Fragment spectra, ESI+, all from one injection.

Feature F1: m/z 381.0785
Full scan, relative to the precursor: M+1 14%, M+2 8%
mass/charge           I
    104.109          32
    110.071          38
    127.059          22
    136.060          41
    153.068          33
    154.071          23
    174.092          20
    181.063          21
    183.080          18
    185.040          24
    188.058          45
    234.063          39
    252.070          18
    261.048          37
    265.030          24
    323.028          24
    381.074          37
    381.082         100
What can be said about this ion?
Small ions: 110.071 C5H8N3+. Often a marker: 110.071 (histidine immonium); isomers are possible. Retention 50 s. CE 15.

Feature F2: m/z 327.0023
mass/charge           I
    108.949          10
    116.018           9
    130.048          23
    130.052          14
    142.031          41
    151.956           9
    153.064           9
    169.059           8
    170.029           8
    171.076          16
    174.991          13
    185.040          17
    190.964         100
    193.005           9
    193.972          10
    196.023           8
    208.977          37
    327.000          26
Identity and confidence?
Unassigned. The spectrum may be mixed. Retention 168 s. CE 15.

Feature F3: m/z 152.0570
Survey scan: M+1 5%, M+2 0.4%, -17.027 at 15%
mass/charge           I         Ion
    107.032           4
    107.037          12
    108.019           3
    110.033           4
    110.037          17
    120.023           4
    135.031         100 C5H3N4O+ (NH3 lost)
    135.061           3
    135.093           3
    136.034           5
    136.177           2
    152.056          25 precursor
Annotation?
Composition C5H6N5O+; not identified further. Class: Imidazopyrimidines. This scan alone may not settle the call. Retention 171 s. CE 15.

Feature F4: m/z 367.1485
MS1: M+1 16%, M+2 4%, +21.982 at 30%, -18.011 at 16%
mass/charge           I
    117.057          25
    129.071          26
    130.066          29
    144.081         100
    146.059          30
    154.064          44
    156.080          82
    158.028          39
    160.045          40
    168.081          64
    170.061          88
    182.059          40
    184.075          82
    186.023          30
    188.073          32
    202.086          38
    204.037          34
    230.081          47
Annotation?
Small ions: 144.081 C10H10N+, 130.066 C9H8N+, 129.071 C10H9+. Often a marker: 130.066 (indole methylene); isomers are possible. Retention 188 s. CE 15.

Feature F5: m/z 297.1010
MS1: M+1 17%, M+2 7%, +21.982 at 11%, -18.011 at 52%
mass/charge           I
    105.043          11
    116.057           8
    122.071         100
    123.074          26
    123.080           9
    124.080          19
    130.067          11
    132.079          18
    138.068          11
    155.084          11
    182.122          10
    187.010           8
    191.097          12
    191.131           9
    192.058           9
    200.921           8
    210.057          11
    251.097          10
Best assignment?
Tentative formulas, best first: C12H17N4O3S+ 0.09. Neutral losses: CH2O2 to 251.097. Small ions: 122.071 C6H8N3+. Retention 205 s. CE 15.

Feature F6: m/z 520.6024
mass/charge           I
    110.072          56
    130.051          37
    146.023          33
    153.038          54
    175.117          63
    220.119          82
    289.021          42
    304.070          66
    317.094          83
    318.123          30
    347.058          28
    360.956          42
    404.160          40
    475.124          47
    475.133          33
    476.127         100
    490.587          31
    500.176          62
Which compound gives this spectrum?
Small ions: 130.051 C5H8NO3+. The spectrum may be mixed. Retention 247 s. CE 15.

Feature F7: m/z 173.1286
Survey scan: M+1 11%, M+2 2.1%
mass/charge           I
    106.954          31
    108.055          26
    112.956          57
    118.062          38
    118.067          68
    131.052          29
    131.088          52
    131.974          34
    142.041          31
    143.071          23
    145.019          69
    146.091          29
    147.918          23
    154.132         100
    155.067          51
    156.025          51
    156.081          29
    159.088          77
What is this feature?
No annotation. Retention 253 s. CE 15.

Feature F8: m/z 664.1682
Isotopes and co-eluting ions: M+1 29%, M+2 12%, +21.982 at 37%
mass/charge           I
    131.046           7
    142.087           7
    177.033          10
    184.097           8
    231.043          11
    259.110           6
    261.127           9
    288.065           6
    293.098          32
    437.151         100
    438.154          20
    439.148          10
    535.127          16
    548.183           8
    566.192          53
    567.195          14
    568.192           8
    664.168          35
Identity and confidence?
Neutral losses: C5H7NO3 to 535.127. Small ions: 142.087 C7H12NO2+. Retention 268 s. CE 15.

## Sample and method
MS platform: Waters SYNAPT G2-S
